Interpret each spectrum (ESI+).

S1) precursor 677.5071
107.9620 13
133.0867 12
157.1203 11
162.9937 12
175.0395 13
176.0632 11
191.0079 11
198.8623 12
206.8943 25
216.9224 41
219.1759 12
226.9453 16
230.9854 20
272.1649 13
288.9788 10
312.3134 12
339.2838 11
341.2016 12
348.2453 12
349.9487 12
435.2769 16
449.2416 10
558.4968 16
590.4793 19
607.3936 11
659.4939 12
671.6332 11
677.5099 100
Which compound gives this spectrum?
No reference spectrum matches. No confident formula. Mass differences fit H2O to 659.4939. Small ions: 133.0867 C6H13O3+. Eluted at 11.4 min.

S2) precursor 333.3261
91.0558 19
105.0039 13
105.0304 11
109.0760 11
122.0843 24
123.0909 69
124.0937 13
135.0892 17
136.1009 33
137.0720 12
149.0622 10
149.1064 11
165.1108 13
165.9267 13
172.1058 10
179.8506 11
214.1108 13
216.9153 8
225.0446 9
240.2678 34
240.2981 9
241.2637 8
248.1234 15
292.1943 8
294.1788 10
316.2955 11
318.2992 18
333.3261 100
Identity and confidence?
Likely formula C22H40N2 ([M+H]+, ion C22H41N2+). Eluted at 11.0 min.

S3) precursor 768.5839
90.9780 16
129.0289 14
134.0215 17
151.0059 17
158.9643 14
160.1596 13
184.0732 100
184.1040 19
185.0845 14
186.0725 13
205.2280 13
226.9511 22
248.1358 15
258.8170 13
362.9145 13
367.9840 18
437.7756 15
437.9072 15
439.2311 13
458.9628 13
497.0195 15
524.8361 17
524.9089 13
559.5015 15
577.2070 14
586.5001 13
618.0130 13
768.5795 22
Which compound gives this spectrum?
Ion formula probably C44H83NO7P+. A better scan would help confirm this. Much of the strong signal is not assigned to this ion. Eluted at 12.3 min.

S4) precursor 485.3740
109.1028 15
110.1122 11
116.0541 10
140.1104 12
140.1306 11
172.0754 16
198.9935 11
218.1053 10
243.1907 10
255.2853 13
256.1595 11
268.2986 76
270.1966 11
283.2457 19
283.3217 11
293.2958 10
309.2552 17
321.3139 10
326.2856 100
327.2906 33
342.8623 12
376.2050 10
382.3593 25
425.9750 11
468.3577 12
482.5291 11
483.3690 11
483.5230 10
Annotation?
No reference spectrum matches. Tentative formulas, best first: C30H49N2O3+ (score 0.14, explains 51%). Eluted at 9.9 min.

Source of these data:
Organism: Homo sapiens
MS platform: maXis
Study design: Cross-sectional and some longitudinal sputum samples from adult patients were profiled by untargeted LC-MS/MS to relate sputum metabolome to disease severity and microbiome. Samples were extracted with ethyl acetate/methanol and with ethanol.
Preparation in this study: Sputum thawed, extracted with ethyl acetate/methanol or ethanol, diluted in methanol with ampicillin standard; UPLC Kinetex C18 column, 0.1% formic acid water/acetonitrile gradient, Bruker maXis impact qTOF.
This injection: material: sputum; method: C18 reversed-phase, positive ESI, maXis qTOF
Data set: Cross Sectional CF Sputum Samples
Tags: cystic fibrosis, sputum
